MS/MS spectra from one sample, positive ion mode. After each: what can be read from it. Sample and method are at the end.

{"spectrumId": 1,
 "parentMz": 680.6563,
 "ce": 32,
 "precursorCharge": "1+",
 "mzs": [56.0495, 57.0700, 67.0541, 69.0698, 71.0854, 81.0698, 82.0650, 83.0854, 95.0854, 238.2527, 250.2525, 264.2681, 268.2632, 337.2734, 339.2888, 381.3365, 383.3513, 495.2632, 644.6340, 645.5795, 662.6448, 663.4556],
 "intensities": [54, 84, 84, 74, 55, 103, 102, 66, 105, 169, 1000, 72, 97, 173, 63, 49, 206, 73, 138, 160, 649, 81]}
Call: Likely formula C43H85NO4 ([M+H]+, ion C43H86NO4+). (p = 0.73) The spectrum may be mixed. Retention 569 s.
Fragment ions: m/z 56.0495 C3H6N+; m/z 57.0700 C4H9+; m/z 67.0541 C5H7+; m/z 69.0698 C5H9+; m/z 71.0854 C5H11+; m/z 81.0698 C6H9+; m/z 82.0650 C5H8N+; m/z 83.0854 C6H11+; m/z 95.0854 C7H11+; m/z 238.2527 C16H32N+; m/z 250.2525 C17H32N+; m/z 264.2681 C18H34N+; m/z 268.2632 C17H34NO+; m/z 337.2734 C21H37O3+; m/z 339.2888 C21H39O3+; m/z 381.3365 C24H45O3+; m/z 383.3513 C24H47O3+; m/z 644.6340 C43H82NO2+; m/z 662.6448 C43H84NO3+

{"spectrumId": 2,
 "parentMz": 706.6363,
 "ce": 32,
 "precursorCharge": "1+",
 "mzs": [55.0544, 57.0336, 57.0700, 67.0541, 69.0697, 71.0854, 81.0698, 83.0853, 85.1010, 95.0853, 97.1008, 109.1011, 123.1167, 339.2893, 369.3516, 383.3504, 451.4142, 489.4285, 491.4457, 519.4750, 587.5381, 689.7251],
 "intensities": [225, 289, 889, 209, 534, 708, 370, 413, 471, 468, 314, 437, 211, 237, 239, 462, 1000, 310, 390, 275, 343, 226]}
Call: Best ion formula, uncertain: C44H84NO5+. This ion alone may not settle the call. (p = 0.60). Retention 576 s.
Fragment ions: m/z 55.0544 C4H7+; m/z 57.0336 C3H5O+; m/z 57.0700 C4H9+; m/z 67.0541 C5H7+; m/z 69.0697 C5H9+; m/z 71.0854 C5H11+; m/z 81.0698 C6H9+; m/z 83.0853 C6H11+; m/z 85.1010 C6H13+; m/z 95.0853 C7H11+; m/z 97.1008 C7H13+; m/z 109.1011 C8H13+; m/z 339.2893 C21H39O3+; m/z 369.3516 C27H45+; m/z 383.3504 C24H47O3+; m/z 451.4142 C29H55O3+; m/z 489.4285 C32H57O3+; m/z 491.4457 C32H59O3+; m/z 519.4750 C34H63O3+; m/z 587.5381 C39H71O3+

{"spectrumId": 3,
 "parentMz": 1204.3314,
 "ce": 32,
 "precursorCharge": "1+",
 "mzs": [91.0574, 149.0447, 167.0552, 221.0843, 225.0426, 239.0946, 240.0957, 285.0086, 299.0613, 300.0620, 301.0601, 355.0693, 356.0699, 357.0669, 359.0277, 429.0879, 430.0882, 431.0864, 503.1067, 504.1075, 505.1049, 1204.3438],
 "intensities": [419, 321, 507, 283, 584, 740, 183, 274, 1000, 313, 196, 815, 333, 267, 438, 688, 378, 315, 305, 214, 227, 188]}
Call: No confident match or formula. Retention 577 s.

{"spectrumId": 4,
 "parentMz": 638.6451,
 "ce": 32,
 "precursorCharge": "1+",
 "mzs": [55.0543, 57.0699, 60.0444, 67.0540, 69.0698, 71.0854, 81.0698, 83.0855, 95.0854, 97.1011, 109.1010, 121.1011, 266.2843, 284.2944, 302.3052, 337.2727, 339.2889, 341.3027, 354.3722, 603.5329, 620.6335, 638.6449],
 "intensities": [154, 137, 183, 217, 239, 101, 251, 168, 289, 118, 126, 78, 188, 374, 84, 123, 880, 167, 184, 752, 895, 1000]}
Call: Tentatively the lipid Cer 41:0;O2 (C41H83NO3, [M+H]+). (p = 0.56). Retention 577 s.
Fragment ions: m/z 55.0543 C4H7+; m/z 57.0699 C4H9+; m/z 60.0444 C2H6NO+; m/z 67.0540 C5H7+; m/z 69.0698 C5H9+; m/z 71.0854 C5H11+; m/z 81.0698 C6H9+; m/z 83.0855 C6H11+; m/z 95.0854 C7H11+; m/z 97.1011 C7H13+; m/z 109.1010 C8H13+; m/z 266.2843 C18H36N+; m/z 284.2944 C18H38NO+; m/z 302.3052 C18H40NO2+; m/z 339.2889 C21H39O3+; m/z 341.3027 C21H41O3+; m/z 354.3722 C23H48NO+; m/z 620.6335 C41H82NO2+; m/z 638.6449 C41H84NO3+ precursor

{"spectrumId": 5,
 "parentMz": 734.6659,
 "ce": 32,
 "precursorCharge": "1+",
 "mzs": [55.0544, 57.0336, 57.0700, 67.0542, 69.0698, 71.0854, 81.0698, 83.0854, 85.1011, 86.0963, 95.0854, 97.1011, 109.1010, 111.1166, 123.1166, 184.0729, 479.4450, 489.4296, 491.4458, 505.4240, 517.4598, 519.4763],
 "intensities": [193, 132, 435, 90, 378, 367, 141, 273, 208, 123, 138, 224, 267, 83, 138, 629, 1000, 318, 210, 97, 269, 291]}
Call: Fragments with one fitting formula: 111.1166 C8H15+, 109.1010 C8H13+, 97.1011 C7H13+, 95.0854 C7H11+, 86.0963 C5H12N+, 85.1011 C6H13+, 83.0854 C6H11+, 81.0698 C6H9+, 71.0854 C5H11+, 69.0698 C5H9+, 67.0542 C5H7+, 57.0700 C4H9+, 57.0336 C3H5O+, 55.0544 C4H7+. Retention 582 s.

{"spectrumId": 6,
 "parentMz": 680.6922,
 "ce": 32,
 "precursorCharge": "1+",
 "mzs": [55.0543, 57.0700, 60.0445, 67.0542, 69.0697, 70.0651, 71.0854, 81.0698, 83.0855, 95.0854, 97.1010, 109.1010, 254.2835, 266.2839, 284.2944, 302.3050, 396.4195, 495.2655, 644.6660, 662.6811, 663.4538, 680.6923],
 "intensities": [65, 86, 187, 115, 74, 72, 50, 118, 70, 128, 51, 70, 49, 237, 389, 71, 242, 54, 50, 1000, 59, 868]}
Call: Tentatively the lipid Cer 44:0;O2 (C44H89NO3, [M+H]+). (p = 0.57). Retention 587 s.
Fragment ions: m/z 55.0543 C4H7+; m/z 57.0700 C4H9+; m/z 60.0445 C2H6NO+; m/z 67.0542 C5H7+; m/z 69.0697 C5H9+; m/z 70.0651 C4H8N+; m/z 71.0854 C5H11+; m/z 81.0698 C6H9+; m/z 83.0855 C6H11+; m/z 95.0854 C7H11+; m/z 97.1010 C7H13+; m/z 109.1010 C8H13+; m/z 254.2835 C17H36N+; m/z 266.2839 C18H36N+; m/z 284.2944 C18H38NO+; m/z 302.3050 C18H40NO2+; m/z 396.4195 C26H54NO+; m/z 644.6660 C44H86NO+; m/z 662.6811 C44H88NO2+; m/z 680.6923 C44H90NO3+ precursor

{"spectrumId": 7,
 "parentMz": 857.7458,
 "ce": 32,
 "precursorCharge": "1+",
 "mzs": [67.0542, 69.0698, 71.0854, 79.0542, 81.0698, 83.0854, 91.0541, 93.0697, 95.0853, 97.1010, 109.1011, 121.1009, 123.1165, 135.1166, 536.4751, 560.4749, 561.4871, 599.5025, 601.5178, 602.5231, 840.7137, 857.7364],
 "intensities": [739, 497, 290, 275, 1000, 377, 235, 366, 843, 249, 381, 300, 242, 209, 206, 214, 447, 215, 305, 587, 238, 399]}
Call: Best ion formula, uncertain: C54H98NO6+. Retention 591 s.

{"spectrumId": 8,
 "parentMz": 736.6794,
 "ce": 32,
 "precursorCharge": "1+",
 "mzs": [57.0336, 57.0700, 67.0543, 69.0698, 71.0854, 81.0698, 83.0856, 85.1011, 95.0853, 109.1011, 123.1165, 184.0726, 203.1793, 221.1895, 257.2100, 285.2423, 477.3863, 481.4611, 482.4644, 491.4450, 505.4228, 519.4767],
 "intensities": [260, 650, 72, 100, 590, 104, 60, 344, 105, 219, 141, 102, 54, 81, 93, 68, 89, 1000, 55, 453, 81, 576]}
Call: Tentative formulas, best first: C46H90NO5+ 0.79. The first would be C46H86O5 as [M+NH4]+. If C46H90NO5+: fragment formulas: 519.4767 C34H63O3+, 491.4450 C32H59O3+, 481.4611 C31H61O3+, 285.2423 C17H33O3+, 257.2100 C15H29O3+, 221.1895 C15H25O+, 203.1793 C15H23+, 109.1011 C8H13+, 95.0853 C7H11+, 85.1011 C6H13+, 83.0856 C6H11+, 81.0698 C6H9+, 71.0854 C5H11+, 69.0698 C5H9+, 67.0543 C5H7+, 57.0700 C4H9+, 57.0336 C3H5O+. Retention 591 s.

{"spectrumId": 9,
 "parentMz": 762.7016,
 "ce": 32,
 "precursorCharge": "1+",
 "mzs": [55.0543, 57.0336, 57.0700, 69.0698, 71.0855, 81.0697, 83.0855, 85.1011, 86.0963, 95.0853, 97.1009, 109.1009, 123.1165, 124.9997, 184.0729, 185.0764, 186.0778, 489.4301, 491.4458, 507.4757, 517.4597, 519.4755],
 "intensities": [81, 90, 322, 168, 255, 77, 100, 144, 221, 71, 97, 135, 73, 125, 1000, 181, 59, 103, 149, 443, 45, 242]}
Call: Fragments with one fitting formula: 109.1009 C8H13+, 97.1009 C7H13+, 95.0853 C7H11+, 86.0963 C5H12N+, 85.1011 C6H13+, 83.0855 C6H11+, 81.0697 C6H9+, 71.0855 C5H11+, 69.0698 C5H9+, 57.0700 C4H9+, 57.0336 C3H5O+, 55.0543 C4H7+. Retention 591 s.

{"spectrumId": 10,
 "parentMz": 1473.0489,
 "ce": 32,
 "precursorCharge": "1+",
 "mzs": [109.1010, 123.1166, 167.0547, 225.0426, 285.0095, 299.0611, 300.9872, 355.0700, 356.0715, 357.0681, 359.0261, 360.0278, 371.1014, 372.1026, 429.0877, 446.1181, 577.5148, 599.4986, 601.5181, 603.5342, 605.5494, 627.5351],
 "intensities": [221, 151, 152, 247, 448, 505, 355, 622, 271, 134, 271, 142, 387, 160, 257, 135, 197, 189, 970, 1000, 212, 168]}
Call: Composition C81H152NO17P2+; not identified further. A better scan would help confirm this. (p = 0.93). Retention 593 s.
Fragment ions: m/z 109.1010 C8H13+; m/z 167.0547 C5H11O6+; m/z 225.0426 C7H15O4P2+

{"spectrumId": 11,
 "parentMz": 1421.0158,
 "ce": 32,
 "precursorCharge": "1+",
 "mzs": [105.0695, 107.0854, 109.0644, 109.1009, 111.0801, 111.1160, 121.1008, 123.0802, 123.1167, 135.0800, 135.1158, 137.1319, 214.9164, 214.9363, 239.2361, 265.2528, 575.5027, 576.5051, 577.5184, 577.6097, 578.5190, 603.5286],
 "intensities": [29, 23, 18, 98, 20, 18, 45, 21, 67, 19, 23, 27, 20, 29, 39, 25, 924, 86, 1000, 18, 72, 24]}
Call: Best ion formula, uncertain: C77H148NO17P2+. Some main peaks are unassigned, so the spectrum may be mixed. Retention 593 s.

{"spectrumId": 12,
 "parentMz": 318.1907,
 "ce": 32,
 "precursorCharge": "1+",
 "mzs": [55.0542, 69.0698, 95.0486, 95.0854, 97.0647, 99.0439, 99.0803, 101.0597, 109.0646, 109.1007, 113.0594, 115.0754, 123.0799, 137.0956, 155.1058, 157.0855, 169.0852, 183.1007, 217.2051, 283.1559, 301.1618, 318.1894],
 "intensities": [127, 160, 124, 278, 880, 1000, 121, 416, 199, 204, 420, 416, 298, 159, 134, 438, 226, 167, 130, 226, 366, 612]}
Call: Composition C15H28NO6+; not identified further. A better scan would help confirm this. (p = 0.93). Retention 593 s.
Fragment ions: m/z 55.0542 C4H7+; m/z 69.0698 C5H9+; m/z 95.0486 C6H7O+; m/z 95.0854 C7H11+; m/z 97.0647 C6H9O+; m/z 99.0439 C5H7O2+; m/z 99.0803 C6H11O+; m/z 101.0597 C5H9O2+; m/z 109.0646 C7H9O+; m/z 109.1007 C8H13+; m/z 113.0594 C6H9O2+; m/z 115.0754 C6H11O2+; m/z 137.0956 C9H13O+; m/z 155.1058 C9H15O2+; m/z 157.0855 C8H13O3+; m/z 169.0852 C9H13O3+; m/z 183.1007 C10H15O3+; m/z 318.1894 C15H28NO6+ precursor

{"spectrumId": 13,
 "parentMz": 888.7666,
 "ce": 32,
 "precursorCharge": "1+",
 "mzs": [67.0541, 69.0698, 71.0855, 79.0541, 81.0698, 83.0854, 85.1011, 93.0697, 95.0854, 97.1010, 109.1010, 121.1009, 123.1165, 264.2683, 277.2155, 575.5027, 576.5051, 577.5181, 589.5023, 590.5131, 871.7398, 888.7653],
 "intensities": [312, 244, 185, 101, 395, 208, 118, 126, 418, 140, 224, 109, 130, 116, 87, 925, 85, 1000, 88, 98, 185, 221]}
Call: Likely formula C55H98O7 ([M+NH4]+, ion C55H102NO7+). (p = 0.90). Retention 594 s.
Fragment ions: m/z 67.0541 C5H7+; m/z 69.0698 C5H9+; m/z 71.0855 C5H11+; m/z 79.0541 C6H7+; m/z 81.0698 C6H9+; m/z 83.0854 C6H11+; m/z 85.1011 C6H13+; m/z 93.0697 C7H9+; m/z 95.0854 C7H11+; m/z 97.1010 C7H13+; m/z 109.1010 C8H13+; m/z 264.2683 C18H34N+; m/z 277.2155 C18H29O2+; m/z 575.5027 C37H67O4+; m/z 577.5181 C37H69O4+; m/z 589.5023 C34H69O7+; m/z 590.5131 C37H68NO4+; m/z 871.7398 C55H99O7+; m/z 888.7653 C55H102NO7+ precursor

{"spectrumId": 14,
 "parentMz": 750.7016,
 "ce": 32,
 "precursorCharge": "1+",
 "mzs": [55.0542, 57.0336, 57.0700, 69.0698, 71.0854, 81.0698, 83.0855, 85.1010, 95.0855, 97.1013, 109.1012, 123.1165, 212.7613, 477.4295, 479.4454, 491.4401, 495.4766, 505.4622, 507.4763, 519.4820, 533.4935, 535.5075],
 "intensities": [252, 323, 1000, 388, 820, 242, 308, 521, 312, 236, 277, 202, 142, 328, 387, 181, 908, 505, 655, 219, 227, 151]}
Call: Fragments with one fitting formula: 109.1012 C8H13+, 97.1013 C7H13+, 95.0855 C7H11+, 85.1010 C6H13+, 83.0855 C6H11+, 81.0698 C6H9+, 71.0854 C5H11+, 69.0698 C5H9+, 57.0700 C4H9+, 57.0336 C3H5O+, 55.0542 C4H7+. Tentative formulas, best first: C47H92NO5+ 0.36. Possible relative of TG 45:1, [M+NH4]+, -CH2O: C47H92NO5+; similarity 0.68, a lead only. Retention 595 s.

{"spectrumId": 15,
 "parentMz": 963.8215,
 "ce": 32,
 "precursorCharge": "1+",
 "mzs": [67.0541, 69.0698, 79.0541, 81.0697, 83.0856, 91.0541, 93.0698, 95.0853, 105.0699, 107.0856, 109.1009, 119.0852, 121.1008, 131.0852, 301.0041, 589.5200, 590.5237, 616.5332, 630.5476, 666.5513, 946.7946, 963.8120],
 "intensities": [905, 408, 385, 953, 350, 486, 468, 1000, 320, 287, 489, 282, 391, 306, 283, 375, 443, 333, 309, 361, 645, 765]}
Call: Composition C62H108NO6+; not identified further. Likely class: Glycerolipids. What was isolated is the M+1 isotope of that ion. (p = 0.92). Retention 598 s.

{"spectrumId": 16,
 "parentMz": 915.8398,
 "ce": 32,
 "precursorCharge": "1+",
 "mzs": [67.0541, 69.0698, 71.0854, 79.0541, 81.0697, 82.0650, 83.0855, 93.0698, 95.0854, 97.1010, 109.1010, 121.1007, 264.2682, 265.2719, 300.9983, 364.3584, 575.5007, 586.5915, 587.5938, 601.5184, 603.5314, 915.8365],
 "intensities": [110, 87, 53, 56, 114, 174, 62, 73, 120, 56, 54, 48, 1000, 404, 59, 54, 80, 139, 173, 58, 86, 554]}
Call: Fragments with one fitting formula: 109.1010 C8H13+, 97.1010 C7H13+, 95.0854 C7H11+, 93.0698 C7H9+, 83.0855 C6H11+, 82.0650 C5H8N+, 81.0697 C6H9+, 79.0541 C6H7+, 71.0854 C5H11+, 69.0698 C5H9+, 67.0541 C5H7+. Retention 598 s.

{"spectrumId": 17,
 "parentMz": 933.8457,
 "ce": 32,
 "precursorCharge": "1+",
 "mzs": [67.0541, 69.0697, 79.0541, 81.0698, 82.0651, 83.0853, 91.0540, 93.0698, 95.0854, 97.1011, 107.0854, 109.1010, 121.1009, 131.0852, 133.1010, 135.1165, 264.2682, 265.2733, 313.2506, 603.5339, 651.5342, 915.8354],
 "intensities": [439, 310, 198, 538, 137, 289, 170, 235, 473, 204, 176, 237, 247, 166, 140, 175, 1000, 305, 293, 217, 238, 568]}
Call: Mass differences fit H2O to 915.8354. Fragments with one fitting formula: 135.1165 C10H15+, 133.1010 C10H13+, 131.0852 C10H11+, 109.1010 C8H13+, 107.0854 C8H11+, 97.1011 C7H13+, 95.0854 C7H11+, 93.0698 C7H9+, 91.0540 C7H7+, 83.0853 C6H11+, 82.0651 C5H8N+, 81.0698 C6H9+, 79.0541 C6H7+, 69.0697 C5H9+, 67.0541 C5H7+. Often a marker: 91.0540 (benzyl or tropylium); isomers are possible. Retention 600 s.

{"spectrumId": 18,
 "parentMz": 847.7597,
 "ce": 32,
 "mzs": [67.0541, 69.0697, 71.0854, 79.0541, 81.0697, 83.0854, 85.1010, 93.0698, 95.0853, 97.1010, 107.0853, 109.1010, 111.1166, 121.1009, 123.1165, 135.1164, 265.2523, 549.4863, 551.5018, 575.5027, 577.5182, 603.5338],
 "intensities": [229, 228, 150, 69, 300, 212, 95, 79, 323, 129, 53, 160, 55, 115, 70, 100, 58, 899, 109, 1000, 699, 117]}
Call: Best ion formula, uncertain: C53H100NO6+. Retention 603 s.

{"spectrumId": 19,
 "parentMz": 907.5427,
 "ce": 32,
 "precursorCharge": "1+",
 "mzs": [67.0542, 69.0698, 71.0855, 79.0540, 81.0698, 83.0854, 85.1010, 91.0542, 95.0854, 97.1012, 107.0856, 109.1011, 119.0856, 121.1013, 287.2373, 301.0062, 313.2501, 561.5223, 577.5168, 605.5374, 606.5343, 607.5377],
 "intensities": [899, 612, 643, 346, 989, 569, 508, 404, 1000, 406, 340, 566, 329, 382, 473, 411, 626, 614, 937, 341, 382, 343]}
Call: Fragments with one fitting formula: 119.0856 C9H11+, 109.1011 C8H13+, 107.0856 C8H11+, 97.1012 C7H13+, 95.0854 C7H11+, 91.0542 C7H7+, 85.1010 C6H13+, 83.0854 C6H11+, 81.0698 C6H9+, 79.0540 C6H7+, 71.0855 C5H11+, 69.0698 C5H9+, 67.0542 C5H7+. Often a marker: 91.0542 (benzyl or tropylium); isomers are possible. Retention 604 s.

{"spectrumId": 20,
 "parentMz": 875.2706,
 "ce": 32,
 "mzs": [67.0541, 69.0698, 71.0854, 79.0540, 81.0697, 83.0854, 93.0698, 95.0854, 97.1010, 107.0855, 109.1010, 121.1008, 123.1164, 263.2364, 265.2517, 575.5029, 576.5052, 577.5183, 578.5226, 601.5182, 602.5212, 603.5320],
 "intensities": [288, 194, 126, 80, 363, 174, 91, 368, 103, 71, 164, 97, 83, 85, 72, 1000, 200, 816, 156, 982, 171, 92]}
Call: Fragments with one fitting formula: 109.1010 C8H13+, 107.0855 C8H11+, 97.1010 C7H13+, 95.0854 C7H11+, 93.0698 C7H9+, 83.0854 C6H11+, 81.0697 C6H9+, 79.0540 C6H7+, 71.0854 C5H11+, 69.0698 C5H9+, 67.0541 C5H7+. The spectrum may be mixed. Retention 604 s.

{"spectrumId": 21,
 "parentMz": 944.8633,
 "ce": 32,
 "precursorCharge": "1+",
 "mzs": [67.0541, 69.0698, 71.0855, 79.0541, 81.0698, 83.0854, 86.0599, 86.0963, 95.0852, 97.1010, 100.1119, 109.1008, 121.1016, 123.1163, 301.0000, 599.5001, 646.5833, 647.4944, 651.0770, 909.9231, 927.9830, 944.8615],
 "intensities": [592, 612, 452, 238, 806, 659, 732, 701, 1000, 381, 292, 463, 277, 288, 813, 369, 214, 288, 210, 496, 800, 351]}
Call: Best ion formula, uncertain: C60H114NO6+. (p = 0.74). Retention 610 s.
Fragment ions: m/z 67.0541 C5H7+; m/z 69.0698 C5H9+; m/z 71.0855 C5H11+; m/z 79.0541 C6H7+; m/z 81.0698 C6H9+; m/z 83.0854 C6H11+; m/z 95.0852 C7H11+; m/z 97.1010 C7H13+; m/z 109.1008 C8H13+; m/z 944.8615 C60H114NO6+ precursor

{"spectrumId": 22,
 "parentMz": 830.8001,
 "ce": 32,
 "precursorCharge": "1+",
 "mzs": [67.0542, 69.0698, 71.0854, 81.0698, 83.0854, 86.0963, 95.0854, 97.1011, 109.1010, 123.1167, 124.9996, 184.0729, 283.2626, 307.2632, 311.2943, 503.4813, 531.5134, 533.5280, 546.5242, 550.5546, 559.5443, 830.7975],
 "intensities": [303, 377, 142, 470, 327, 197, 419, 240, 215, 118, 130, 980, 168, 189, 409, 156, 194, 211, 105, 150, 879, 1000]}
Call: Fragments with one fitting formula: 109.1010 C8H13+, 97.1011 C7H13+, 95.0854 C7H11+, 86.0963 C5H12N+, 83.0854 C6H11+, 81.0698 C6H9+, 71.0854 C5H11+, 69.0698 C5H9+, 67.0542 C5H7+. Retention 619 s.

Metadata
Organism or sample type: Mus musculus
MS platform: Thermo Q Exactive HF hybrid Orbitrap
Medium: standard chow diet
Material: liver
Title: Untargeted lipidomics of WT and Cyp2c44(-/-) mice liver.
Repository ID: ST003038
